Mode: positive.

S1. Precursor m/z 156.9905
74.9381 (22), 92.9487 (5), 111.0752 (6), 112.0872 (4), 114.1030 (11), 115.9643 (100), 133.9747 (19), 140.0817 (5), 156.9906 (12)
Reads as inorganic or metal-containing ion. Estimated probability 0.80. Retention time: 16.0 min.

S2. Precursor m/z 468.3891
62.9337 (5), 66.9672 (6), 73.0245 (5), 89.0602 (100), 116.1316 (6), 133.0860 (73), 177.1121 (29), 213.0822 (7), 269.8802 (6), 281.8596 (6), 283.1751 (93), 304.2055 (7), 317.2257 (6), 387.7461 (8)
C24H54NO7+; most likely C24H50O7 as [M+NH4]+. No structure assigned. Likely class: Organooxygen compounds. Estimated probability 0.87. Retention time: 16.0 min.
Ranked candidates for C24H50O7 [M+NH4]+: Hexaethylene glycol monododecyl ether, CCCCCCCCCCCCOCCOCCOCCOCCOCCOCCO 0.15; CCCCCCCCCCC(C)OCCOCCOCCOCCOCCOCCO (in silico) 0.05; CCCCCCCC(CCCC)OCCOCCOCCOCCOCCOCCO 0.04; something else 0.76
Annotated peaks: 283.1751 C12H27O7+

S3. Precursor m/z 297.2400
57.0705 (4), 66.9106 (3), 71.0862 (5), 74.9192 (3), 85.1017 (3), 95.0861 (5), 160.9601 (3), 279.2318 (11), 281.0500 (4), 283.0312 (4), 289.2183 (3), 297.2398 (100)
Ion formula C16H34NaO3+; adduct and structure open. This ion alone may not settle the call. Retention time: 16.0 min.

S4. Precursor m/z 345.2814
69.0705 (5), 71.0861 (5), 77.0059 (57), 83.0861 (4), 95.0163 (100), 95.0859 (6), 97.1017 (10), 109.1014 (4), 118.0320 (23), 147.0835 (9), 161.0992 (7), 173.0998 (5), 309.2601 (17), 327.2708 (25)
Candidate ion formulas, none certain: C20H41O2S+, score 0.79. Top candidate: [M+H]+ of C20H40O2S. Under C20H41O2S+: fragment formulas: 173.0998 C9H17OS+, 161.0992 C8H17OS+, 147.0835 C7H15OS+, 97.1017 C7H13+, 95.0859 C7H11+, 95.0163 C2H7O2S+, 77.0059 C2H5OS+, 71.0861 C5H11+, 69.0705 C5H9+. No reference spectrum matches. Retention time: 16.0 min.

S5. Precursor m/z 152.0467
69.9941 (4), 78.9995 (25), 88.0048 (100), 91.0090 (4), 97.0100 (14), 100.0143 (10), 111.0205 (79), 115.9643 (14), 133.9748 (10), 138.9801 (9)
Tentative composition C4H11NO3P+. This ion alone may not settle the call. Some main peaks are unassigned, so the spectrum may be mixed. Retention time: 16.0 min.

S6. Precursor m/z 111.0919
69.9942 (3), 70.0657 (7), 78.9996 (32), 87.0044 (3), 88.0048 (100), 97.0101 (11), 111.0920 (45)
Ion formula C6H11N2+; adduct and structure open. This scan alone may not settle the call. Some main peaks are unassigned, so the spectrum may be mixed. Retention time: 16.0 min.

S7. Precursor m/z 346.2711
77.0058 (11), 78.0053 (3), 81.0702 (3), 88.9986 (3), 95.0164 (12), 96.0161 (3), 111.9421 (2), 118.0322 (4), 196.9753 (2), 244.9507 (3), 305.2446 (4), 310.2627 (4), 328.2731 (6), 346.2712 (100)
Ion formula C20H37NNaO2+; adduct and structure open. This ion alone may not settle the call. Retention time: 16.0 min.

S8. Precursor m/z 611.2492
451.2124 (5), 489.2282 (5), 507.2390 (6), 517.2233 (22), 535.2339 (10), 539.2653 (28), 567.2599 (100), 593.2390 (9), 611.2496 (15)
C34H35N4O7+; most likely C34H34N4O7 as [M+H]+. No structure assigned. Estimated probability 0.84. Retention time: 16.0 min.
Annotated peaks: 535.2339 C32H31N4O4+ loss of C2H4O3; 539.2653 C32H35N4O4+ loss of C2O3; 567.2599 C33H35N4O5+ loss of CO2; 593.2390 C34H33N4O6+ loss of H2O; 611.2496 C34H35N4O7+ (precursor)

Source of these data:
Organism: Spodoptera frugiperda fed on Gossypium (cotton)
Acquired on: Q Exactive
Preparation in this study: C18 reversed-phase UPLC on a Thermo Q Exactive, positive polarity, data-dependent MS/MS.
Material: larval faeces
Method: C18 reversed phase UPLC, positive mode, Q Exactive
Data set: Massive Cotton pos gutcontent faeces
